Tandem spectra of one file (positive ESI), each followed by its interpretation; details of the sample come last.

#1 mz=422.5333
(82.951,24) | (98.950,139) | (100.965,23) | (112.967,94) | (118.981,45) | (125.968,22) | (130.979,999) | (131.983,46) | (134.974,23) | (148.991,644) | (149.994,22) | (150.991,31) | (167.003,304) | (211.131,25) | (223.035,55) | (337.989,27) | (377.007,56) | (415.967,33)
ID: Likely inorganic or metal-containing ion. Observed at 270 s.

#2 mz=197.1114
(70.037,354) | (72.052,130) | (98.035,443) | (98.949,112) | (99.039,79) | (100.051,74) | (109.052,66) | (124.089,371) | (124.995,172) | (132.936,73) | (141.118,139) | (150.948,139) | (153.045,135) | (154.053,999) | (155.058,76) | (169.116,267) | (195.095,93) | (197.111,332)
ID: Neutral losses: CO to 169.116. Observed at 271 s.

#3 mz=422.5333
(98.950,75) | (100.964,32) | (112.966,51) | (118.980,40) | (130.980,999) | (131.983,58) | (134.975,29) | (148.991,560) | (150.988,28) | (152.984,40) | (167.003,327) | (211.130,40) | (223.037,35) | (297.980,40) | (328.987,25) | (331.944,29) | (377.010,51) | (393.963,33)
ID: Likely inorganic or metal-containing ion. Observed at 271 s.

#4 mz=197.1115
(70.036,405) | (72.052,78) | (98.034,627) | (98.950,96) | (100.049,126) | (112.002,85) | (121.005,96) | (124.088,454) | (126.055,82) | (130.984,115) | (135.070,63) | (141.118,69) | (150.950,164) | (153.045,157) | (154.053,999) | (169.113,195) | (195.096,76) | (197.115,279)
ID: No confident match or formula. Observed at 273 s.

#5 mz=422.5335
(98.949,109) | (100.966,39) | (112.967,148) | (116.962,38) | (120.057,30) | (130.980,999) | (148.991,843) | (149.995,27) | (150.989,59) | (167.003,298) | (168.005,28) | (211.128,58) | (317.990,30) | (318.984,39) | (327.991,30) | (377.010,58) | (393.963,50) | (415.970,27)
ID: Likely inorganic or metal-containing ion. Observed at 273 s.

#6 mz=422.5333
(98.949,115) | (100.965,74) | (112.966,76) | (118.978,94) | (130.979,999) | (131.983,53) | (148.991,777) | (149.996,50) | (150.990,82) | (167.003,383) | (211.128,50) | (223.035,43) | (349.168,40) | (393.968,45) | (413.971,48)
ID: Likely inorganic or metal-containing ion. Observed at 304 s.

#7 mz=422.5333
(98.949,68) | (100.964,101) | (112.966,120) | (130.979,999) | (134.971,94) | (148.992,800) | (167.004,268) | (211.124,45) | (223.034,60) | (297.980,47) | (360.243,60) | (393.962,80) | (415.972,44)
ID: Likely inorganic or metal-containing ion. Observed at 305 s.

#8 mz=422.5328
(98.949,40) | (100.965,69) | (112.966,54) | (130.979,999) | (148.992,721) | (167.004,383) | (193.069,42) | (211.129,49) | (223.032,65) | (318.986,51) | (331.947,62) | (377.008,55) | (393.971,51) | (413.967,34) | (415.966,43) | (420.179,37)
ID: Likely inorganic or metal-containing ion. Observed at 309 s.

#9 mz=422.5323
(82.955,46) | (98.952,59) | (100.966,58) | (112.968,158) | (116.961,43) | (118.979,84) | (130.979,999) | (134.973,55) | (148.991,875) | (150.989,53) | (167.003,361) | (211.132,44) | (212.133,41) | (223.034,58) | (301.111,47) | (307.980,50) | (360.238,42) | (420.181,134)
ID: Likely inorganic or metal-containing ion. Observed at 310 s.

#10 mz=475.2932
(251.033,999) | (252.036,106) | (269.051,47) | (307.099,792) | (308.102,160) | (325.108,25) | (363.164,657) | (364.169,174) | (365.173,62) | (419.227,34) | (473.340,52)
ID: Best ion formula, uncertain: C26H35N8O+. This ion alone may not settle the call. Much of the strong signal is not assigned to this ion. Observed at 339 s.

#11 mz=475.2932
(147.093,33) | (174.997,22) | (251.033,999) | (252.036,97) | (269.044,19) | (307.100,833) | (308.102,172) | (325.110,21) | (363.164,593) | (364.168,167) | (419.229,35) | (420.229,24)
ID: Best ion formula, uncertain: C26H35N8O+. This ion alone may not settle the call. Much of the strong signal is not assigned to this ion. Observed at 339 s.

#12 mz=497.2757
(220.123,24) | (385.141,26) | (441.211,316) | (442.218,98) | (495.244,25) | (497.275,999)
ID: Best ion formula, uncertain: C26H34N8NaO+. A better scan would help confirm this. Observed at 340 s.
Fragment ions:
  m/z 441.211 C22H26N8NaO+
  m/z 497.275 C26H34N8NaO+ (precursor)

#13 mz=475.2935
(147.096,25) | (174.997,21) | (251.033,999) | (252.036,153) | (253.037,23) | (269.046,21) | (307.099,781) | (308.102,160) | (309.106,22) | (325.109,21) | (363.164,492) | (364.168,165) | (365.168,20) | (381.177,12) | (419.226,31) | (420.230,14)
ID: Best ion formula, uncertain: C26H35N8O+. This ion alone may not settle the call. Much of the strong signal is not assigned to this ion. Observed at 342 s.

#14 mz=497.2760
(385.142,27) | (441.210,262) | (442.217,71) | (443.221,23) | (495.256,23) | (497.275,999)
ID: Best ion formula, uncertain: C26H34N8NaO+. A better scan would help confirm this. Observed at 343 s.

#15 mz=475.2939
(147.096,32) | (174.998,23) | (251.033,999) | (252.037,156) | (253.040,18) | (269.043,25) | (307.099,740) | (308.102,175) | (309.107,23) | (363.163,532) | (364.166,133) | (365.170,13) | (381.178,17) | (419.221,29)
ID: Best ion formula, uncertain: C26H35N8O+. This ion alone may not settle the call. Much of the strong signal is not assigned to this ion. Observed at 344 s.

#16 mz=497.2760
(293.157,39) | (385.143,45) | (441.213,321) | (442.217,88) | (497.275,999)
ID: Best ion formula, uncertain: C26H34N8NaO+. A better scan would help confirm this. Observed at 344 s.
Fragment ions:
  m/z 441.213 C22H26N8NaO+
  m/z 497.275 C26H34N8NaO+ (precursor)

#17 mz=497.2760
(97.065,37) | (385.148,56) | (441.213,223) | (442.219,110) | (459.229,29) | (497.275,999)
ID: Best ion formula, uncertain: C26H34N8NaO+. A better scan would help confirm this. Observed at 346 s.
Fragment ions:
  m/z 97.065 C6H9O+
  m/z 441.213 C22H26N8NaO+
  m/z 497.275 C26H34N8NaO+ (precursor)

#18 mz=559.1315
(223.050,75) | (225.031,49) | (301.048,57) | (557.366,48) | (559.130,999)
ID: Best ion formula, uncertain: C26H25ClN6NaO3S+. A better scan would help confirm this. Observed at 371 s.
Ranked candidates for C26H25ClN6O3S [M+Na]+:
  N#CCCN(C1CCCC1)S(=O)(=O)c1ccc(Nc2ncc3c(n2)-c2ccc(Cl)cc2NC(=O)C3)cc1, p=0.08
  [C-]#[N+]CCN(C1CCCC1)S(=O)(=O)c1ccc(Nc2ncc3c(n2)-c2ccc(Cl)cc2NC(=O)C3)cc1, p=0.03
  none of these, p=0.89

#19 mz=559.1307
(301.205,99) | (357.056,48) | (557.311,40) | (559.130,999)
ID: Best ion formula, uncertain: C26H25ClN6NaO3S+. A better scan would help confirm this. Observed at 372 s.

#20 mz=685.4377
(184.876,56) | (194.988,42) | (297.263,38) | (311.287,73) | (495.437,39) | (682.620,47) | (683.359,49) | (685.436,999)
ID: Best ion formula, uncertain: C42H63NaO4P+. A better scan would help confirm this. Observed at 390 s.

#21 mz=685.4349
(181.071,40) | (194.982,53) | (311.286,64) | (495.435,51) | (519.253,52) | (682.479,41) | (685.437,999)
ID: Best ion formula, uncertain: C42H63NaO4P+. A better scan would help confirm this. Observed at 394 s.

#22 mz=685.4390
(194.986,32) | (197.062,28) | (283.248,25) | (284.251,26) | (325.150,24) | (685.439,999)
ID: Best ion formula, uncertain: C42H63NaO4P+. A better scan would help confirm this. Observed at 395 s.

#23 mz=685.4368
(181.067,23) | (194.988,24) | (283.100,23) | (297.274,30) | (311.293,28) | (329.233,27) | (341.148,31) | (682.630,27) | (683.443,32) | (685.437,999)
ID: Best ion formula, uncertain: C42H63NaO4P+. A better scan would help confirm this. Observed at 397 s.

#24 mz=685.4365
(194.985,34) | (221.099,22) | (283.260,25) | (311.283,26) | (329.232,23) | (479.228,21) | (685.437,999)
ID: Best ion formula, uncertain: C42H63NaO4P+. A better scan would help confirm this. Observed at 400 s.

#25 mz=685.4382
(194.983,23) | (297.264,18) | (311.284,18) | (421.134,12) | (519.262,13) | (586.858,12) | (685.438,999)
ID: Best ion formula, uncertain: C42H63NaO4P+. This ion alone may not settle the call. Observed at 411 s.
Fragment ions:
  m/z 194.983 C6H5NaO4P+
  m/z 519.262 C30H41NaO4P+
  m/z 685.438 C42H63NaO4P+ (precursor)

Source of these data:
Species named by the depositors: Skin microbe isolates
Instrument: impact HD
Preparation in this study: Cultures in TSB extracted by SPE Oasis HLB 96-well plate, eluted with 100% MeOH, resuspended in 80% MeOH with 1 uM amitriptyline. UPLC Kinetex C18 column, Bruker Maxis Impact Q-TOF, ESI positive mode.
This injection: setting: human skin isolate; extract: SPE HLB, 100% MeOH elution; material: culture extract of skin isolate; medium: TSB
Study: Human Skin Microbiome Isolates
MassIVE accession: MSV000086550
